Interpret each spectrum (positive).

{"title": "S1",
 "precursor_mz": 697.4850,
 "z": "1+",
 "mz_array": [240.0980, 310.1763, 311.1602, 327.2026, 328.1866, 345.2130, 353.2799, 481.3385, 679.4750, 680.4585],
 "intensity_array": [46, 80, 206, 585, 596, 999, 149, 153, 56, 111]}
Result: Not annotated. Retention 22.2 min.

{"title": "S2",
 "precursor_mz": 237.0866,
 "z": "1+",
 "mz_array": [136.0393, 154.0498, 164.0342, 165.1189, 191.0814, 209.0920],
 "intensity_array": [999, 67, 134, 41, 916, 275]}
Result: By mass alone: 154.0498 C7H8NO3+. Retention 23.8 min.

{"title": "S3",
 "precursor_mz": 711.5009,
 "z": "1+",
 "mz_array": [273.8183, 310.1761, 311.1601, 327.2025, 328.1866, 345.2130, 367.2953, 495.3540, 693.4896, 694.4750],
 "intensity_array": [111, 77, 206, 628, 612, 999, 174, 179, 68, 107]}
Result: Unassigned. Retention 23.9 min.

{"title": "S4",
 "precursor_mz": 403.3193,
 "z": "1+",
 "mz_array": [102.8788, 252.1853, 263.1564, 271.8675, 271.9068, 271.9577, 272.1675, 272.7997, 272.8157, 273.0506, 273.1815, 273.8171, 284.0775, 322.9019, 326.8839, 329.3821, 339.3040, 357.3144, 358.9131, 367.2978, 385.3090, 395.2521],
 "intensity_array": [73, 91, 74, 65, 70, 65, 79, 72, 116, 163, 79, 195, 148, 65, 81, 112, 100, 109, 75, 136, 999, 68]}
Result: Unknown. Retention 32.1 min.

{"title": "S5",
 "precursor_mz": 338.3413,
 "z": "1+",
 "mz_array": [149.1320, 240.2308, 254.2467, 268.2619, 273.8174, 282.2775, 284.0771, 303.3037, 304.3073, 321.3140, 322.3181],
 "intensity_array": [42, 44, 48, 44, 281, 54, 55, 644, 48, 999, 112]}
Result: Unknown. Retention 36.2 min.

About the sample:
Species named by the depositors: Bacteria
MS platform: LTQ Orbitrap
Preparation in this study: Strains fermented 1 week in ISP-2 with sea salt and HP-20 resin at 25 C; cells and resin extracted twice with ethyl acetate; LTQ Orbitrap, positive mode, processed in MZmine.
Sample metadata: medium: ISP-2 broth with sea salt; material: fermentation extract (cells and resin, ethyl acetate); method: LTQ Orbitrap positive mode; strain: isolate KP077
Dataset: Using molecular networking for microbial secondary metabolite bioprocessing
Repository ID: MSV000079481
